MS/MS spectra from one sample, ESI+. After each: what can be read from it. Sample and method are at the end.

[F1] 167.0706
78.0472   6 [C6H6+•]
79.0550   6 [C6H7+ (loss of C3H4O3)]
84.9605   4
93.0705   4 [C7H9+ (loss of C2H2O3)]
107.0498   6 [C7H7O+ (loss of C2H4O2)]
108.0451   4
109.0654   3 [C7H9O+ (loss of C2H2O2)]
121.0651   6 [C8H9O+ (loss of CH2O2)]
121.0764   5
122.0608   6
123.0446   14 [C7H7O2+ (loss of C2H4O)]
124.0531   5 [C7H8O2+•]
126.0555   9
127.0397   3 [C6H7O3+ (loss of C3H4)]
140.0346   4
140.0708   3
149.0711   5
149.1078   3
150.0555   7
150.0916   4
152.0475   3 [C8H8O3+•]
167.0706   100 [precursor]
Result: Composition C9H11O3+; not identified further. A better scan would help confirm this. RT 4.2 min.

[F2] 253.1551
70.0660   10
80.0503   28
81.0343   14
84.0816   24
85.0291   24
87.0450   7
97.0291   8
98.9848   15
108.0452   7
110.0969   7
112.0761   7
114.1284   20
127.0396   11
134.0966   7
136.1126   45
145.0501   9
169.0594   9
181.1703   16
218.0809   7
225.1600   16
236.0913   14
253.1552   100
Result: Formula candidates: C13H21N2O3+, score 0.34. Losses from the precursor: CO to 225.1600. Small ions: 136.1126 C9H14N+, 127.0396 C6H7O3+, 114.1284 C7H16N+, 112.0761 C6H10NO+, 110.0969 C7H12N+, 108.0452 C6H6NO+, 97.0291 C5H5O2+, 87.0450 C4H7O2+, 85.0291 C4H5O2+, 84.0816 C5H10N+, 81.0343 C5H5O+, 80.0503 C5H6N+. Commonly read as 84.0816 (lysine or pipecolate immonium), though other structures fit. RT 4.2 min.

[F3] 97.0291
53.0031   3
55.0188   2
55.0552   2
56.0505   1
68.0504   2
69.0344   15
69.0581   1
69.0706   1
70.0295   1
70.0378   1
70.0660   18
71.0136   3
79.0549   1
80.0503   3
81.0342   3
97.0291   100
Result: Losses from the precursor: CO to 69.0344, C2H2O to 55.0188. Small ions: 81.0342 C5H5O+. RT 4.2 min.

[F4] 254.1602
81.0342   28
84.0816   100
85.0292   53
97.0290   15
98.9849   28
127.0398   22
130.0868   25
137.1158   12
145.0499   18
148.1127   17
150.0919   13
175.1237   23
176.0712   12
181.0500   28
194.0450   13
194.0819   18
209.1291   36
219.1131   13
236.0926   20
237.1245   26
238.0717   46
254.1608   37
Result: No confident match or formula. RT 4.2 min.

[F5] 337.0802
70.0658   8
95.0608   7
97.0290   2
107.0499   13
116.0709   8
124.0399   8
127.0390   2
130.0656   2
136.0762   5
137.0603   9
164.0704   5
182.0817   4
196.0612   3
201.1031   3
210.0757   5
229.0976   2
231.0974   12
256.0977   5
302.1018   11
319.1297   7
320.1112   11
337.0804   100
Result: Losses from the precursor: C2H8NO4P to 196.0612. Small ions: 137.0603 C8H9O2+, 136.0762 C8H10NO+, 130.0656 C9H8N+, 124.0399 C6H6NO2+, 116.0709 C5H10NO2+, 107.0499 C7H7O+, 97.0290 C5H5O2+, 95.0608 C5H7N2+, 70.0658 C4H8N+. Commonly read as 136.0762 (tyrosine immonium), 130.0656 (indole methylene), 70.0658 (proline immonium), though other structures fit. RT 4.2 min.

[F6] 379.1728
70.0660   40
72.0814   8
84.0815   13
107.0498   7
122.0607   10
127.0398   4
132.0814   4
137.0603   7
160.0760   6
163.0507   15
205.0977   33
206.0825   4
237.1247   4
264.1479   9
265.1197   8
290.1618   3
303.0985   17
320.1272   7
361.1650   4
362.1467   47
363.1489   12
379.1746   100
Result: Losses from the precursor: NH3 to 362.1467. Small ions: 163.0507 C8H7N2O2+, 132.0814 C9H10N+, 127.0398 C6H7O3+, 122.0607 C7H8NO+, 107.0498 C7H7O+, 84.0815 C5H10N+, 72.0814 C4H10N+, 70.0660 C4H8N+. Commonly read as 84.0815 (lysine or pipecolate immonium), 70.0660 (proline immonium), though other structures fit. RT 4.2 min.

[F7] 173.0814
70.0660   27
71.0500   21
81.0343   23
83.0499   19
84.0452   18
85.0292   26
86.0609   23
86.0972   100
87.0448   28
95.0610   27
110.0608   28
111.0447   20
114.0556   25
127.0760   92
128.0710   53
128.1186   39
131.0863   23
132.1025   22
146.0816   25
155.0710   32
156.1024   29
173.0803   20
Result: Losses from the precursor: H2O to 155.0710, CH2O2 to 127.0760. Small ions: 155.0710 C8H11O3+, 128.0710 C6H10NO2+, 127.0760 C7H11O2+, 114.0556 C5H8NO2+, 111.0447 C6H7O2+, 110.0608 C6H8NO+, 95.0610 C5H7N2+, 87.0448 C4H7O2+, 85.0292 C4H5O2+, 83.0499 C5H7O+, 81.0343 C5H5O+, 71.0500 C4H7O+. RT 4.2 min.

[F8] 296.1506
70.0659   9 [C4H8N+]
84.0451   4
84.0816   20 [C5H10N+]
85.0289   7 [C4H5O2+]
86.0606   6 [C4H8NO+]
88.0765   21 [C4H10NO+]
107.0497   22 [C7H7O+ (loss of C8H15NO4)]
112.0761   7 [C6H10NO+ (loss of C9H12O4)]
129.0662   20
130.0869   62 [C6H12NO2+ (loss of C9H10O3)]
136.0760   3
137.0604   14 [C8H9O2+ (loss of C7H13NO3)]
151.0396   54 [C8H7O3+ (loss of C7H15NO2)]
164.0709   4
167.0708   100 [C9H11O3+ (loss of C6H11NO2)]
168.0737   10
172.0974   8 [C8H14NO3+ (loss of C7H8O2)]
184.0200   21
240.0820   3
278.1388   4
279.1373   10
296.1515   14 [precursor]
Result: Ion C15H22NO5+, likely [M+H]+ of C15H21NO5; structure open. RT 4.2 min.

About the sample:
Species: Cyrtopodium glutiniferum
Instrument: Q Exactive Plus
Preparation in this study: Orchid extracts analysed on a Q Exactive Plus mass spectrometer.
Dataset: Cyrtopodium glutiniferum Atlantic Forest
